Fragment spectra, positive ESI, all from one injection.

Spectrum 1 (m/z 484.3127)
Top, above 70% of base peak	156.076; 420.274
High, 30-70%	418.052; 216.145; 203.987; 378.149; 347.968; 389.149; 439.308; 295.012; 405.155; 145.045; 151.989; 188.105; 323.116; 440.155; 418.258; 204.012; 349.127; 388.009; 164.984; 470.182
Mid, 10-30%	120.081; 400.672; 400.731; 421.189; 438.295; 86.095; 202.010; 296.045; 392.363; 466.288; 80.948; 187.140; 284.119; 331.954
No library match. No confident formula. Small ions: 156.076 C6H10N3O2+, 120.081 C8H10N+. Commonly read as 120.081 (phenylalanine immonium), though other structures fit. Retention 3.3 min.

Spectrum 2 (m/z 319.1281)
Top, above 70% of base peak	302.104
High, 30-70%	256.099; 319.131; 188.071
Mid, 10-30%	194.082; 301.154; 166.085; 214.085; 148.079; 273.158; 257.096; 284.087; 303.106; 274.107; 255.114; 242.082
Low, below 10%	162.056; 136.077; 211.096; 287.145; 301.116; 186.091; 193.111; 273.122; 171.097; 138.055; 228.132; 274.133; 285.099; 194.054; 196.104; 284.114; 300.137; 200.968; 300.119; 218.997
Tentative composition C16H19N2O5+. A better scan would help confirm this. Retention 3.3 min.

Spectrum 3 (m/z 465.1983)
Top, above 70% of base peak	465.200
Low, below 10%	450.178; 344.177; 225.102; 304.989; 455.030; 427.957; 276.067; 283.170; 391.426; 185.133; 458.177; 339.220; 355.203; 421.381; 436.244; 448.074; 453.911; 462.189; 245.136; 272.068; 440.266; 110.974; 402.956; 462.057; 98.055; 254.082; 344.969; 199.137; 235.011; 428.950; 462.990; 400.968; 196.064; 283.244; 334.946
Tentative composition C24H30N2NaO6+. This ion alone may not settle the call. Retention 3.3 min.

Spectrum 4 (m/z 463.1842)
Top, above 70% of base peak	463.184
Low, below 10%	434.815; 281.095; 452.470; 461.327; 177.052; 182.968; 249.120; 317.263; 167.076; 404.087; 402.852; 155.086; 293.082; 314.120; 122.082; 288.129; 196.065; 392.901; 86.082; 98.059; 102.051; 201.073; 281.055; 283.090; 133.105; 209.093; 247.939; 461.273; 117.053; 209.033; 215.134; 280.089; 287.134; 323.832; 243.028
Tentative composition C24H28N2NaO6+. Retention 3.4 min.

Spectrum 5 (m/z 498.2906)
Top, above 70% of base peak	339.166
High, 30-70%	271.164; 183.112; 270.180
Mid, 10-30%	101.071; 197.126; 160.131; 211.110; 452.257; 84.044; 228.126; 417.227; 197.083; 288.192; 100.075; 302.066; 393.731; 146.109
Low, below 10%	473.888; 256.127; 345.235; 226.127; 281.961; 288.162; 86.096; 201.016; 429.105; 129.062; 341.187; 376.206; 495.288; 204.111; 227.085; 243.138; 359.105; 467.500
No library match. No confident formula. Small ions: 101.071 C4H9N2O+, 86.096 C5H12N+, 84.044 C4H6NO+. Retention 3.4 min.

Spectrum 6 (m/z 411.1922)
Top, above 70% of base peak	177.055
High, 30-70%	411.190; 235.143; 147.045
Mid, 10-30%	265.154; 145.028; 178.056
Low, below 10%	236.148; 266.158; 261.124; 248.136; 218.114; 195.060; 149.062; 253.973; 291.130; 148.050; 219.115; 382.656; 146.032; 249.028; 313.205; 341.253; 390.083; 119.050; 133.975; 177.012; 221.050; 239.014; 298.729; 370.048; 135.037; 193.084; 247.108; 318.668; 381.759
Likely COc1cc(C=CC(=O)NCCCCNC(=O)C=Cc2ccc(O)cc2)ccc1O (C23H26N2O5, [M+H]+). Retention 3.4 min.
Candidates for C23H26N2O5 [M+H]+, with the chance of each: COc1cc(C=CC(=O)NCCCCNC(=O)C=Cc2ccc(O)cc2)ccc1O, p=70% | Coumaroyl feruloylputrescine, COc1cc(C=CC(=O)N(CCCCN)C(=O)C=Cc2ccc(O)cc2)ccc1O, p=4% | something else, p=26%

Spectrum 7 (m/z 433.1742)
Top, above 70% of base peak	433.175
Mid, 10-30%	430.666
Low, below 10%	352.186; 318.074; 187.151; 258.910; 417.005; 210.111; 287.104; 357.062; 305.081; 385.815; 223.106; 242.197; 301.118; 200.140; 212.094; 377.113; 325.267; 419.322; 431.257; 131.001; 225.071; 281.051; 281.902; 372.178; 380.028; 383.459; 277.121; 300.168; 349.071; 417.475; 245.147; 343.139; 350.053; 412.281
Tentative composition C23H26N2NaO5+. This ion alone may not settle the call. Retention 3.4 min.

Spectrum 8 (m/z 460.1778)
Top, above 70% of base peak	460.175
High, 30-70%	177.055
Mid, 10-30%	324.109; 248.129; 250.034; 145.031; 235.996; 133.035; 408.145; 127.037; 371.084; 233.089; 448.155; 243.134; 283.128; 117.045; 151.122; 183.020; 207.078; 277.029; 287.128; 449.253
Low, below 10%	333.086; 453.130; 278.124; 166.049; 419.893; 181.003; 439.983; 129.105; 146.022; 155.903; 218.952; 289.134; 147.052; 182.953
Tentative composition C27H26NO6+. A better scan would help confirm this. Retention 3.5 min.

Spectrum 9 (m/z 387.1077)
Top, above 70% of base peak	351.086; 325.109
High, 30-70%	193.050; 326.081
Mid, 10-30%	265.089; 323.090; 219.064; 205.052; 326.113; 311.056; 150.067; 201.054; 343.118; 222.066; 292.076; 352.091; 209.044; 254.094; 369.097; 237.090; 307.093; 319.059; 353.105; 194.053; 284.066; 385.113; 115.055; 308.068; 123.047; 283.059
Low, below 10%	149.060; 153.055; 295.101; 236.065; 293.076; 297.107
Likely DCA-CC, COc1cc(C2Oc3c(OC)cc(C=CC(=O)O)cc3C2C(=O)O)ccc1O or a close isomer (C20H18O8, [M+H]+). Retention 3.5 min.
Candidates for C20H18O8 [M+H]+, with the chance of each: DCA-CC, COc1cc(C2Oc3c(OC)cc(C=CC(=O)O)cc3C2C(=O)O)ccc1O, p=18% | COc1cc(C=C(C(=O)O)C(=Cc2ccc(O)c(OC)c2)C(=O)O)ccc1O, p=15% | COc1cc(C=C2C(=O)OC(c3ccc(O)c(OC)c3)C2C(=O)O)ccc1O, p=8% | COc1cc(C=C(C(=O)O)c2c(C=CC(=O)O)ccc(OC)c2O)ccc1O, p=7% | 8,5'-Diferulic acid, COc1cc(C=C(C(=O)O)c2cc(C=CC(=O)O)cc(OC)c2O)ccc1O, p=5% | something else, p=47%

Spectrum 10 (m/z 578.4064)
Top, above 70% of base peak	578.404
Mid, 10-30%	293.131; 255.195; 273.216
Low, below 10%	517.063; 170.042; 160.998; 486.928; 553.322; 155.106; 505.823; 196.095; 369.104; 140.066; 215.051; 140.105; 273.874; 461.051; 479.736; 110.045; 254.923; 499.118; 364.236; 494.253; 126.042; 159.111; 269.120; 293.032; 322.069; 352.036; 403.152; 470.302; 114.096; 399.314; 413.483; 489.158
Tentative composition C33H56NO7+. A better scan would help confirm this. Retention 3.5 min.

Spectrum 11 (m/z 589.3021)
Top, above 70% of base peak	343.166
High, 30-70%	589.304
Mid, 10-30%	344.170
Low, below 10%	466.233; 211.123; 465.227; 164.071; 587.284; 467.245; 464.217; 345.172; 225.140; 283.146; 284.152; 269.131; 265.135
[M+H]+ of C33H40N4O6; best candidate, uncertain: C=CC1=C(C)C(CC2=NC(=Cc3[nH]c(CC4NC(=O)C(C)=C4CC)c(C)c3CCC(=O)O)C(CCC(=O)O)=C2C)NC1=O. Retention 3.6 min.
Candidates for C33H40N4O6 [M+H]+, with the chance of each: C=CC1=C(C)C(CC2=NC(=Cc3[nH]c(CC4NC(=O)C(C)=C4CC)c(C)c3CCC(=O)O)C(CCC(=O)O)=C2C)NC1=O, p=59% | something else, p=41%

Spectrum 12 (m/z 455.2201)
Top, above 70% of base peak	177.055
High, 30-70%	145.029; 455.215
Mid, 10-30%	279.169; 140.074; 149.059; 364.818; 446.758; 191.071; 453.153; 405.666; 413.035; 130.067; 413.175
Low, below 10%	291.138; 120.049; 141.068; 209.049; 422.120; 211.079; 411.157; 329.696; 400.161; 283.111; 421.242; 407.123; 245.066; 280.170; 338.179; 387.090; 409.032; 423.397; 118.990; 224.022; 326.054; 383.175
Ion C25H31N2O6+, likely [M+H]+ of C25H30N2O6; structure open. A better scan would help confirm this. Retention 3.6 min.

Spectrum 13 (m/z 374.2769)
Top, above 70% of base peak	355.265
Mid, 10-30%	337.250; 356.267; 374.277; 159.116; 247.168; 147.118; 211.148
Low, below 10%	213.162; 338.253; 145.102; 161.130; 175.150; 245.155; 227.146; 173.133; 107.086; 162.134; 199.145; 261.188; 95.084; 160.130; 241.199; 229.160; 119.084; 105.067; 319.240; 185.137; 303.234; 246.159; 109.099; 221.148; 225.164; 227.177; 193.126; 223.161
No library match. No confident formula. Small ions: 173.133 C13H17+, 159.116 C12H15+, 145.102 C11H13+. Retention 3.7 min.

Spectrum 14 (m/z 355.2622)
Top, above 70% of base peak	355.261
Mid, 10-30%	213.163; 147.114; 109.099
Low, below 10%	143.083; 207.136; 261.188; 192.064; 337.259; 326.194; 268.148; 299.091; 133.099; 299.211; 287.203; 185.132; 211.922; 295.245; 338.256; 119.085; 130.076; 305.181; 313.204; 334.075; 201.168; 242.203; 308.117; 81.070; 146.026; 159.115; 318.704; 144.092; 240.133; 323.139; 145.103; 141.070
Ion formula C24H35O2+; adduct and structure open. A better scan would help confirm this. Retention 3.7 min.

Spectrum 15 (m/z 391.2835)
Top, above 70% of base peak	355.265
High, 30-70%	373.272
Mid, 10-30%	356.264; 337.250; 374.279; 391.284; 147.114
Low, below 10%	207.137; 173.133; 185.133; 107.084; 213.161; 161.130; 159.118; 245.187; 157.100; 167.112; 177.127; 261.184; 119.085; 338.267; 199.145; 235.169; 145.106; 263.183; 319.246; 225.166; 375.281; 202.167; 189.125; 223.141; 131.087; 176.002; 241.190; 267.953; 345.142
Ion formula C24H39O4+; adduct and structure open. A better scan would help confirm this. Retention 3.7 min.

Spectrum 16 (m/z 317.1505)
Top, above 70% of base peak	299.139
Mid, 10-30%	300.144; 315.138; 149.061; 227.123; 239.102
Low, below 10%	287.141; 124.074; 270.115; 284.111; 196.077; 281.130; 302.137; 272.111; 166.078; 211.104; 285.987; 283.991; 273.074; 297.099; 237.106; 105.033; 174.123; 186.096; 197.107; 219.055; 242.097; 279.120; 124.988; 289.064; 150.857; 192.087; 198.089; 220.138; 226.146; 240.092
Ion C17H21N2O4+, likely [M+H]+ of C17H20N2O4; structure open. A better scan would help confirm this. Retention 3.7 min.

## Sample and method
Organism: Homo sapiens
Mass spectrometer: impact
Preparation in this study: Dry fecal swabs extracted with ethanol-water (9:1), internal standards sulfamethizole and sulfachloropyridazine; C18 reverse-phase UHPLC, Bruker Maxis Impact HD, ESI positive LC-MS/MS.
Clinical group: healthy
Method: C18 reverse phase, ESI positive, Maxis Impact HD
Extract: ethanol-water (9:1)
Material: feces
Time: day 18
Title: Malawi Legume Study
Accession: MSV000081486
